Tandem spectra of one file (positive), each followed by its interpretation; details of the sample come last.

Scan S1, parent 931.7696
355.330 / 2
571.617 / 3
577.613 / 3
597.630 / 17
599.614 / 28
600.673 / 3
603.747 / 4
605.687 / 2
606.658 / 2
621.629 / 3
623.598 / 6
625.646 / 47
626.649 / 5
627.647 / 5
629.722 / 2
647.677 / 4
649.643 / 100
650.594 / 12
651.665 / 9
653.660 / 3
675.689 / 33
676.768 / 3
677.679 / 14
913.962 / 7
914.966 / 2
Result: Composition C59H104NaO6+; not identified further. This scan alone may not settle the call. Eluted at 28.0 min.

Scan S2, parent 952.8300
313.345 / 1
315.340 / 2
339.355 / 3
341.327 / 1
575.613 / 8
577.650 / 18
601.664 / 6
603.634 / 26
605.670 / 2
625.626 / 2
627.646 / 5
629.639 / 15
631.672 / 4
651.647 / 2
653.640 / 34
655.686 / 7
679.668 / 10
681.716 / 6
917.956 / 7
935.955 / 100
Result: Best ion formula, uncertain: C61H110NO6+. This scan alone may not settle the call. Some main peaks are unassigned, so the spectrum may be mixed. Eluted at 28.1 min.

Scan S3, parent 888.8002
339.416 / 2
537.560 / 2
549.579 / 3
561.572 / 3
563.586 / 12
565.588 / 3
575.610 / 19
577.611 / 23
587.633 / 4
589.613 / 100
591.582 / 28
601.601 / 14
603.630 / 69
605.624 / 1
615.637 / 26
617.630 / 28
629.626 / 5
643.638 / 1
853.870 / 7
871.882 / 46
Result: Best ion formula, uncertain: C56H106NO6+. Eluted at 28.1 min.

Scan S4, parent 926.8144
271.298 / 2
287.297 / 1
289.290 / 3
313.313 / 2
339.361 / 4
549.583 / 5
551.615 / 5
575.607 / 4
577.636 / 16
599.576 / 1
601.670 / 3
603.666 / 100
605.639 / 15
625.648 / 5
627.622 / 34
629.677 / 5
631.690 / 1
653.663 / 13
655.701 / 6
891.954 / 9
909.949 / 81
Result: Best ion formula, uncertain: C59H108NO6+. Eluted at 28.1 min.

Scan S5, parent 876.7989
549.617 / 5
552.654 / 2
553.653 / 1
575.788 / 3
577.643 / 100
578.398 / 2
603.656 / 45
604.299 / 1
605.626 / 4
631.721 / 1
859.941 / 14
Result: Composition C55H106NO6+; not identified further. This scan alone may not settle the call. Some main peaks are unassigned, so the spectrum may be mixed. Eluted at 28.1 min.

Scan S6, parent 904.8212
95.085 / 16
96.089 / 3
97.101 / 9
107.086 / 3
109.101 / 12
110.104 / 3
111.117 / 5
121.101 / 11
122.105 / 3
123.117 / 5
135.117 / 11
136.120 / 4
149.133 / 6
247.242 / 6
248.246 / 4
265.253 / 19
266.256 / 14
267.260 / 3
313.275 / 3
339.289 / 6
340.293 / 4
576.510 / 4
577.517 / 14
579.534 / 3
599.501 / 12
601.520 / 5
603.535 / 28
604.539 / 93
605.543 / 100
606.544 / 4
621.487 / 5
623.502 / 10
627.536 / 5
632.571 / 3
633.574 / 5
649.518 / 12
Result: Composition C57H108NO6+; not identified further. What was isolated is the M+2 isotope of that ion. Eluted at 28.1 min.

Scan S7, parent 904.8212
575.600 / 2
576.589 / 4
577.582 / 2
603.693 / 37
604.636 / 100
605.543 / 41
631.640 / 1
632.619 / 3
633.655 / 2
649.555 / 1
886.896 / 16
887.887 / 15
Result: Composition C57H108NO6+; not identified further. What was isolated is the M+2 isotope of that ion. Eluted at 28.1 min.

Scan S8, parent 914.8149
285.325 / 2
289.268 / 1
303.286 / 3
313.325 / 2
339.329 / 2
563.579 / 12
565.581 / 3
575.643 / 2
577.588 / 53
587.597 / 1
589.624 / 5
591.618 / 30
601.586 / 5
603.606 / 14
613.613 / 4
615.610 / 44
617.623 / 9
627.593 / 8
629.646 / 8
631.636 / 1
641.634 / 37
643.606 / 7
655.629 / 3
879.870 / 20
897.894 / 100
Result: Best ion formula, uncertain: C58H108NO6+. This scan alone may not settle the call. Eluted at 28.2 min.

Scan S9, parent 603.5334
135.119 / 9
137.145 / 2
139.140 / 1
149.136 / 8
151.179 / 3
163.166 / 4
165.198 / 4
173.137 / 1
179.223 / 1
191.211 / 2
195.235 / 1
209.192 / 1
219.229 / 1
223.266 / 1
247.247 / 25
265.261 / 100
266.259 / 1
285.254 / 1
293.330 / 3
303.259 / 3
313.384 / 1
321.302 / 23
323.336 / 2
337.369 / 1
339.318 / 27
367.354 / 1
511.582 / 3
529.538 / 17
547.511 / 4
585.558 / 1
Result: Best ion formula, uncertain: C39H71O4+. Some main peaks are unassigned, so the spectrum may be mixed. Eluted at 28.2 min.

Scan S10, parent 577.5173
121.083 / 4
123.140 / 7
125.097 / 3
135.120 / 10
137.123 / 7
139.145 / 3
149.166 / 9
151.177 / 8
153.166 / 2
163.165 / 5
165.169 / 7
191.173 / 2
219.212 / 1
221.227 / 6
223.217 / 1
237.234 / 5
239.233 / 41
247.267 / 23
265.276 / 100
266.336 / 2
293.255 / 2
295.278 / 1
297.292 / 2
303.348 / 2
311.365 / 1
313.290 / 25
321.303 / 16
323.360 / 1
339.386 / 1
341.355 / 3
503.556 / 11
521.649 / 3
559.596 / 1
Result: Best ion formula, uncertain: C37H69O4+. Eluted at 28.2 min.

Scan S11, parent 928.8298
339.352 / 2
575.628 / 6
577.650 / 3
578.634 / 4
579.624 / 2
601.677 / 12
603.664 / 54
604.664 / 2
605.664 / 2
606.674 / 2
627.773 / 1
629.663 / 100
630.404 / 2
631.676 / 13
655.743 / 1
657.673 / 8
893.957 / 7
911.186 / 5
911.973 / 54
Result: Best ion formula, uncertain: C59H110NO6+. This scan alone may not settle the call. Eluted at 28.2 min.

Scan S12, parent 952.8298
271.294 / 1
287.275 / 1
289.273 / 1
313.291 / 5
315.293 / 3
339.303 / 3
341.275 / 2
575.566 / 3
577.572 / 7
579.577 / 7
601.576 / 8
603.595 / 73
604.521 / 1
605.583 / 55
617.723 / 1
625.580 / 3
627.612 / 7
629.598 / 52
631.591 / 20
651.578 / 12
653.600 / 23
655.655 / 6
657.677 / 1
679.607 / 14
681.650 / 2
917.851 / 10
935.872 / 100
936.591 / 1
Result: Best ion formula, uncertain: C61H110NO6+. Eluted at 28.2 min.

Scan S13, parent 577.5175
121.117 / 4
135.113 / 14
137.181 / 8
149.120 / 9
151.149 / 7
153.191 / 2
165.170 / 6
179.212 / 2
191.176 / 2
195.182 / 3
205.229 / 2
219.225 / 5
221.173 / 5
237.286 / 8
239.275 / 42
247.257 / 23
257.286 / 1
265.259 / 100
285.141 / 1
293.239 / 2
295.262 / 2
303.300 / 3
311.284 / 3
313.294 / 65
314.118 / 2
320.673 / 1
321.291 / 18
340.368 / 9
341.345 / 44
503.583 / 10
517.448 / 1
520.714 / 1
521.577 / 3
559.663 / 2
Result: Best ion formula, uncertain: C37H69O4+. Eluted at 28.3 min.

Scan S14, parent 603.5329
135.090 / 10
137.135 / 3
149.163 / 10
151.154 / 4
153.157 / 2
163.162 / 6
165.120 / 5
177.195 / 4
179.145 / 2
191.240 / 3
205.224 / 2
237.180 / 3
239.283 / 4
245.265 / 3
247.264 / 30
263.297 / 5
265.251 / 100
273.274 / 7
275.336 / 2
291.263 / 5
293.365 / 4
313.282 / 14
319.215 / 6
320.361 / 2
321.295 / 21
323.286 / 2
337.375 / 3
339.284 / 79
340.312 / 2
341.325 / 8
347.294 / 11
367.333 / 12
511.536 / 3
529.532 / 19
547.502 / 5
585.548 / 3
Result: Best ion formula, uncertain: C39H71O4+. Eluted at 28.4 min.

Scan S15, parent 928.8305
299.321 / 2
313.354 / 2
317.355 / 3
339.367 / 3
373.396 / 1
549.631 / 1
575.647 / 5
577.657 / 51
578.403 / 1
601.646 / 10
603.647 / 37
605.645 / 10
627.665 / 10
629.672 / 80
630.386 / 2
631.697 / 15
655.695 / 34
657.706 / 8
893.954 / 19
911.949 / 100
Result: Composition C59H110NO6+; not identified further. This scan alone may not settle the call. Eluted at 28.4 min.

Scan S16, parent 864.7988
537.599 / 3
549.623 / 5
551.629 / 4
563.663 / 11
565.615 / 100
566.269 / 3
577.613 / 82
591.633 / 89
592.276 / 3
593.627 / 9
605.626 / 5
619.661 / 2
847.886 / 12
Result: Composition C54H106NO6+; not identified further. Class: Glycerolipids. This scan alone may not settle the call. Eluted at 28.4 min.

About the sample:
Organism: Homo sapiens
Acquired on: LTQ Orbitrap Velos
Preparation in this study: Lipids extracted from cell monolayers by chloroform/methanol (MPLEx); lipid phase analysed by LC-MS/MS on an LTQ Orbitrap Velos, positive mode.
Sample metadata: extract: chloroform/methanol lipid phase (MPLEx); treatment: Ebola virus infection; method: lipidomics LC-MS/MS positive mode, LTQ Orbitrap Velos; material: hepatocarcinoma cell line cells; time: 8 h
Data set: Hepatocarcinoma cell line Lipidome response to Ebola (GNPS)
Keywords: omics, lipidomics, Ebola
MassIVE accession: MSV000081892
